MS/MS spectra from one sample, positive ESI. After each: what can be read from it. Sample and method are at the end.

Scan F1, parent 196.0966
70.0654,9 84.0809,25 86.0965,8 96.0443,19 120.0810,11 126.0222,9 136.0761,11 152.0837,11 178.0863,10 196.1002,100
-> Precursor loses H2O to 178.0863, C2H4O2 to 136.0761. Ranked ion formulas (unconfirmed): C10H14NO3+ (74% of fragment height). If right, neutral C10H13NO3, [M+H]+. Assuming C10H14NO3+: fragments: 178.0863 C10H12NO2+, 136.0761 C8H10NO+, 120.0810 C8H10N+, 96.0443 C5H6NO+, 84.0809 C5H10N+, 70.0654 C4H8N+. Retention 0.6 min.

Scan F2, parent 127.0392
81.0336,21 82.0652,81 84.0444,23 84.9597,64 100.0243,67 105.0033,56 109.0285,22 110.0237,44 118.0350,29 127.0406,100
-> Precursor loses H2O to 109.0285, CH2O2 to 81.0336. Retention 0.6 min.

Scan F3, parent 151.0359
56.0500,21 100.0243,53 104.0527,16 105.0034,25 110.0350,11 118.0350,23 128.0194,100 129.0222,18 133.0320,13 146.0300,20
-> Probably not a sample metabolite as such: magnesium adduct ion, MgC5H7N2O2+. Retention 0.6 min.

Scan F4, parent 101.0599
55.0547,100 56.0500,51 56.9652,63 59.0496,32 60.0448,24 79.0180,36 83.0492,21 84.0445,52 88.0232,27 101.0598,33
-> C5H9O2+; most likely C5H8O2 as [M+H]+. No structure assigned. Much of the strong signal is not assigned to this ion. Retention 0.7 min.

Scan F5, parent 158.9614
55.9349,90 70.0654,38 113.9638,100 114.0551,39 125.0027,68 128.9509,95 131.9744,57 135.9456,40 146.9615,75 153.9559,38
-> Reads as inorganic or metal-containing ion. Retention 0.8 min.

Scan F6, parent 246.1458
84.0809,11(C5H10N+ (loss of C5H10N2O4)) 86.0965,100(C5H12N+ (loss of C5H8N2O4)) 87.0553,21(C3H7N2O+ (loss of C7H13NO3)) 115.0503,12(C4H7N2O2+ (loss of C6H13NO2)) 132.1021,57(C6H14NO2+ (loss of C4H6N2O2)) 141.1024,14(C7H13N2O+ (loss of C3H7NO3)) 166.0863,20(C9H12NO2+ (loss of CH8N2O2)) 187.1079,12(C8H15N2O3+ (loss of C2H5NO)) 201.1267,25 212.0918,19
-> C10H20N3O4+; most likely C10H19N3O4 as [M+H]+. No structure assigned. Class: Carboxylic acids and derivatives. Retention 0.8 min.
Possible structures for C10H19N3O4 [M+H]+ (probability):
  0.12 Asn-Leu, CC(C)CC(NC(=O)C(N)CC(N)=O)C(=O)O
  0.04 Asparaginyl-Isoleucine, CCC(C)C(NC(=O)C(N)CC(N)=O)C(=O)O
  0.84 something else

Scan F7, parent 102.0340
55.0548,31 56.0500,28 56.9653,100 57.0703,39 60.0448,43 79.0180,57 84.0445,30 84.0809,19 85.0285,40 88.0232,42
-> Unknown. Retention 0.8 min.

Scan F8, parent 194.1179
58.0656,13(C3H8N+ (loss of C8H8O2)) 70.0654,15(C4H8N+ (loss of C7H8O2)) 80.0497,13(C5H6N+ (loss of C6H10O2)) 84.0809,25(C5H10N+ (loss of C6H6O2)) 86.0965,19(C5H12N+ (loss of C6H4O2)) 133.0287,16 135.0443,34(C8H7O2+ (loss of C3H9N)) 136.0761,13(C8H10NO+ (loss of C3H6O)) 148.1122,45(C10H14N+ (loss of CH2O2)) 194.1178,100(precursor)
-> C11H16NO2+; most likely C11H15NO2 as [M+H]+. No structure assigned. Retention 0.8 min.
Possible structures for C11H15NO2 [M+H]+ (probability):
  0.07 2-anilino-3-methylbutanoic acid, CC(C)C(Nc1ccccc1)C(=O)O
  0.03 2-(ethylamino)-3-phenylpropanoic acid, CCNC(Cc1ccccc1)C(=O)O
  0.90 something else

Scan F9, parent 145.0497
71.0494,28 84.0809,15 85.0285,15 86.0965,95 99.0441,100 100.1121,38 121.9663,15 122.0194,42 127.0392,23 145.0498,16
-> Precursor loses H2O to 127.0392, CH2O2 to 99.0441, C2H4O2 to 85.0285, C2H2O3 to 71.0494. Fragments with one fitting formula: 85.0285 C4H5O2+. Retention 0.9 min.

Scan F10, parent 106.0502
56.9652,12 60.0448,100(C2H6NO+ (loss of CH2O2)) 79.0544,26 84.0158,7 84.0809,8 88.0394,17(C3H6NO2+ (loss of H2O)) 95.0492,10 97.0077,19 106.0512,5(precursor)
-> Likely SERINE, NC(CO)C(=O)O (C3H7NO3, [M+H]+). Retention 0.9 min.
Possible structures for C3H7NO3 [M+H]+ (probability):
  0.82 SERINE, NC(CO)C(=O)O
  0.18 something else

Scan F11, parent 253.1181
60.0448,30(C2H6NO+ (loss of C10H11NO3)) 70.0655,13(C4H8N+ (loss of C8H9NO4)) 84.0809,29(C5H10N+ (loss of C7H7NO4)) 120.0809,47(C8H10N+ (loss of C4H7NO4)) 140.0345,100(C6H6NO3+ (loss of C6H11NO)) 148.1122,40(C10H14N+ (loss of C2H3NO4)) 166.0862,51(C9H12NO2+ (loss of C3H5NO2)) 175.1230,18(C11H15N2+ (loss of CH2O4)) 207.1127,13(C11H15N2O2+ (loss of CH2O2)) 253.1180,16(precursor)
-> Tentatively Ser-phe, NC(CO)C(=O)NC(Cc1ccccc1)C(=O)O or a related isomer (C12H16N2O4, [M+H]+). Class: Carboxylic acids and derivatives. Retention 0.9 min.
Possible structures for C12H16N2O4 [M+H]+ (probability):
  0.60 Ser-phe, NC(CO)C(=O)NC(Cc1ccccc1)C(=O)O
  0.40 something else

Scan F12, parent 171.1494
72.0446,50(C3H6NO+ (loss of C6H13N)) 84.0809,17(C5H10N+ (loss of C4H9NO)) 89.0709,79(C3H9N2O+ (loss of C6H10)) 111.0442,17 125.0612,13 130.9666,21 148.9771,40 150.0143,18 154.0861,13 171.1491,100(precursor)
-> C9H19N2O+; most likely C9H18N2O as [M+H]+. No structure assigned. Retention 0.9 min.

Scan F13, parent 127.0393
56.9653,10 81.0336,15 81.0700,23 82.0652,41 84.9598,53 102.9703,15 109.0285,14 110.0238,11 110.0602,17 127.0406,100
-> Precursor loses H2O to 109.0285, CH2O2 to 81.0336. Retention 1.0 min.

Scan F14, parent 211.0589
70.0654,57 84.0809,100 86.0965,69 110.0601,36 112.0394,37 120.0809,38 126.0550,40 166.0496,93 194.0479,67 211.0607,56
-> Not annotated. Retention 1.0 min.

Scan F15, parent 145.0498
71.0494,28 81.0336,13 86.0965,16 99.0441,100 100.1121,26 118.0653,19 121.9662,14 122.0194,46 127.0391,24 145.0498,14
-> Precursor loses H2O to 127.0391, CH2O2 to 99.0441, CH2O2 + H2O to 81.0336, C2H2O3 to 71.0494. Retention 1.0 min.

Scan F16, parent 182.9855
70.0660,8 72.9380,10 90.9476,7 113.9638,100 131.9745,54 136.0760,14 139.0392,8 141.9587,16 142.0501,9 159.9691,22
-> Reads as inorganic or metal-containing ion. Retention 1.0 min.

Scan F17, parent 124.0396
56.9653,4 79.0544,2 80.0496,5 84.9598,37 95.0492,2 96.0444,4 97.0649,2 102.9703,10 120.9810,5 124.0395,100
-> Precursor loses CO to 96.0444, CO2 to 80.0496. Fragments with one fitting formula: 80.0496 C5H6N+. Retention 1.1 min.

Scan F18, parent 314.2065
70.0654,16(C4H8N+) 72.0810,11(C4H10N+) 84.0809,13(C5H10N+) 86.0965,19(C5H12N+) 110.0714,42(C5H8N3+) 114.0663,37(C4H8N3O+) 116.0707,11 156.0767,15(C6H10N3O2+ (loss of C9H18O2)) 268.2016,24(C14H26N3O2+ (loss of CH2O2)) 314.2064,100(precursor)
-> Best ion formula, uncertain: C15H28N3O4+. Retention 1.1 min.

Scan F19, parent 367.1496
70.0654,35(C4H8N+) 84.0809,40(C5H10N+) 86.0965,41(C5H12N+) 120.0809,26(C8H10N+) 144.0809,100(C10H10N+) 156.0809,26(C11H10N+) 188.0711,59(C11H10NO2+ (loss of C6H13NO5)) 217.0973,49(C12H13N2O2+ (loss of C5H10O5)) 229.0970,43(C13H13N2O2+ (loss of C4H10O5)) 230.0808,41(C13H12NO3+ (loss of C4H11NO4))
-> [M+H]+ of C17H22N2O7; best candidate, uncertain: Tryptophan 2-C-mannoside, NC(Cc1c(C2OC(CO)C(O)C(O)C2O)[nH]c2ccccc12)C(=O)O. Retention 1.1 min.
Possible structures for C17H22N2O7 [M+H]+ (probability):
  0.52 Tryptophan 2-C-mannoside, NC(Cc1c(C2OC(CO)C(O)C(O)C2O)[nH]c2ccccc12)C(=O)O
  0.12 1-beta-D-Glucopyranosyl-L-tryptophan, NC(Cc1cn(C2OC(CO)C(O)C(O)C2O)c2ccccc12)C(=O)O
  0.07 O=C(O)C1Cc2c([nH]c3ccccc23)C(C(O)C(O)C(O)C(O)CO)N1
  0.03 NC(Cc1c[nH]c2ccccc12)C(=O)OC1C(O)OC(CO)C(O)C1O
  0.26 something else

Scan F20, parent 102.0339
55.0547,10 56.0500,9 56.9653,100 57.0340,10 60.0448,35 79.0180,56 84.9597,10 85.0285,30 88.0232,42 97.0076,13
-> No annotation. Retention 1.2 min.

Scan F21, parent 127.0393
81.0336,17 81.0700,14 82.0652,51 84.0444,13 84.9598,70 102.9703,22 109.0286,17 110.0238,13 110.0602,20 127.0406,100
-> Precursor loses H2O to 109.0286, CH2O2 to 81.0336. Retention 1.2 min.

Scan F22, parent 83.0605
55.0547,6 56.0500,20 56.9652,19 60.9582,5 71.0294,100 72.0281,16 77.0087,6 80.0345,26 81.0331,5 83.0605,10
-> Best ion formula, uncertain: C4H7N2+. The call may need more than this one scan. Much of the strong signal is not assigned to this ion. Retention 1.2 min.

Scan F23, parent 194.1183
58.0656,17(C3H8N+ (loss of C8H8O2)) 70.0654,10(C4H8N+ (loss of C7H8O2)) 84.0809,18(C5H10N+ (loss of C6H6O2)) 86.0965,17(C5H12N+ (loss of C6H4O2)) 105.0700,15(C8H9+ (loss of C3H7NO2)) 110.0603,9(C6H8NO+ (loss of C5H8O)) 135.0442,51(C8H7O2+ (loss of C3H9N)) 150.0934,11 177.0547,16 194.1177,100(precursor)
-> Best ion formula, uncertain: C11H16NO2+. Retention 1.2 min.

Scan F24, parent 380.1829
70.0653,12(C4H8N+) 72.0810,54(C4H10N+) 84.0808,12(C5H10N+) 86.0965,18(C5H12N+) 120.0809,100(C8H10N+) 121.0843,11 219.1501,48(C13H19N2O+ (loss of C5H7NO5)) 220.1529,11 236.0918,15(C12H14NO4+ (loss of C6H12N2O2)) 247.1444,16(C14H19N2O2+ (loss of C4H7NO4))
-> Tentatively Val-Phe-Asp, CC(C)C(N)C(=O)NC(Cc1ccccc1)C(=O)NC(CC(=O)O)C(=O)O or a related isomer (C18H25N3O6, [M+H]+). Class: Polypeptides. Retention 1.2 min.
Possible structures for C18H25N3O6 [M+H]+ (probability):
  0.69 Val-Phe-Asp, CC(C)C(N)C(=O)NC(Cc1ccccc1)C(=O)NC(CC(=O)O)C(=O)O
  0.31 something else

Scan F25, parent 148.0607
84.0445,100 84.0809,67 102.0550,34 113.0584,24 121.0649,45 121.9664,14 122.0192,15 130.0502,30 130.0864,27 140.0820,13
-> [M+H]+ of C5H9NO4; best candidate, uncertain: glutamic acid, NC(CCC(=O)O)C(=O)O. Retention 1.2 min.

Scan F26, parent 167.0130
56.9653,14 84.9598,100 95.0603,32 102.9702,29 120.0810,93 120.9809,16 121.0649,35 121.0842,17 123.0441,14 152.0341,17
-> Probably not a sample metabolite as such: calcium adduct ion, CaC5H7N2O2+. A better scan would help confirm this. Retention 1.2 min.

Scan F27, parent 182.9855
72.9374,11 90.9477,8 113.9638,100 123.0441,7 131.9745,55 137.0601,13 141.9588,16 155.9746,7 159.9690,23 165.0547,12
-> Reads as inorganic or metal-containing ion. Retention 1.2 min.

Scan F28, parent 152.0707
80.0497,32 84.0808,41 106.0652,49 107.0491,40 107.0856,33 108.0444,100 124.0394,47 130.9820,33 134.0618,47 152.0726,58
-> Precursor loses C2H4 to 124.0394, CH3NO to 107.0491, CH2O2 to 106.0652. Ranked ion formulas (unconfirmed): C8H10NO2+ (62% of fragment height). Assuming C8H10NO2+: assigned ions: 124.0394 C6H6NO2+, 108.0444 C6H6NO+, 107.0491 C7H7O+, 106.0652 C7H8N+, 80.0497 C5H6N+. Retention 1.3 min.

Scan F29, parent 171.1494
72.0447,51(C3H6NO+ (loss of C6H13N)) 81.0699,22(C6H9+ (loss of C3H10N2O)) 89.0710,86(C3H9N2O+ (loss of C6H10)) 126.0914,19(C7H12NO+ (loss of C2H7N)) 127.0756,24 130.9665,21 148.9771,44 150.0143,21 154.0863,29 171.1492,100(precursor)
-> C9H19N2O+; most likely C9H18N2O as [M+H]+. No structure assigned. Retention 1.3 min.

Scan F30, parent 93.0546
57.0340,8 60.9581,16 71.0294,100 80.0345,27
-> Ion formula C3H9O3+; adduct and structure open. Much of the strong signal is not assigned to this ion. Retention 1.3 min.

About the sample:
Sample origin: Mus musculus
Instrument: Q-Exactive
Preparation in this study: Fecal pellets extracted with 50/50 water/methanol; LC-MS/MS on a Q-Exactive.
Setting: On counter
Latitude and longitude as deposited: 32.84 N, 117.26 W
Genotype: LDLR knockout
Cage: 11
Dose: 4 weeks
Material: feces
Extract: 50/50 water/methanol
Medium: high-fat diet
Treatment: room air control
Time: collection 1
Project: Mouse Fecal Metabolites
